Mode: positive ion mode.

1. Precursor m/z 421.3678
- (55.0552,39) <C4H7+>
- (57.0709,33) <C4H9+>
- (69.0708,52) <C5H9+>
- (81.0706,37) <C6H9+>
- (83.0499,55) <C5H7O+>
- (95.0863,40) <C7H11+>
- (137.0601,28) <C8H9O2+>
- (375.3628,45) <C26H47O+ loss of CH2O2>
- (403.3583,100) <C27H47O2+ loss of H2O>
- (421.3680,96) <precursor>
Annotation?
Ion C27H49O3+, likely [M+H]+ of C27H48O3; structure open. (p = 0.71). Energy setting: 27.5.

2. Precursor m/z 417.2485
- (95.0862,12) <C7H11+>
- (105.0704,14) <C8H9+>
- (161.1328,39) <C12H17+>
- (167.0707,100) <C9H11O3+>
- (173.0600,12) <C11H9O2+>
- (181.0499,35) <C9H9O4+>
- (191.0714,12) <C11H11O3+>
- (201.1639,14) <C15H21+>
- (219.1740,25) <C15H23O+ loss of C6H14O7>
- (237.1855,34) <C15H25O2+ loss of C6H12O6>
What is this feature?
Ion C21H37O8+, likely [M+H]+ of C21H36O8; structure open. (p = 0.81). Energy setting: 27.5.

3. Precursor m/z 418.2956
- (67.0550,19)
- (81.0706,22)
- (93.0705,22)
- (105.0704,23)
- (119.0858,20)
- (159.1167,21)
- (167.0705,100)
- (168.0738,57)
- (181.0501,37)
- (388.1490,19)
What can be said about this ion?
Small ions: 119.0858 C9H11+, 105.0704 C8H9+, 93.0705 C7H9+. No confident formula. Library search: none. Energy setting: 27.5.

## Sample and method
Organism listed for the study: Laurus nobilis
Instrument: Q Exactive
Dataset: Reference metabolome of Laurus nobilis, several tissues, redundant spectra removed
